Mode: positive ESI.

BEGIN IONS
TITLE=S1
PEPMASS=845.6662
523.468 30 C31H64NaO4+
549.487 20
575.505 70 C37H67O4+
577.517 29
603.534 30
769.633 159
776.670 49 C52H88O4+•
834.616 22
834.736 165
845.665 999 C53H90NaO6+ (precursor)
END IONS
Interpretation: Ion formula C53H90NaO6+; adduct and structure open. Class: Glycerolipids. Another ion of the same compound would help confirm this. Observed at 9.6 min.

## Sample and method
Run type: pooled QC
Method: QTOF positive mode
Dataset: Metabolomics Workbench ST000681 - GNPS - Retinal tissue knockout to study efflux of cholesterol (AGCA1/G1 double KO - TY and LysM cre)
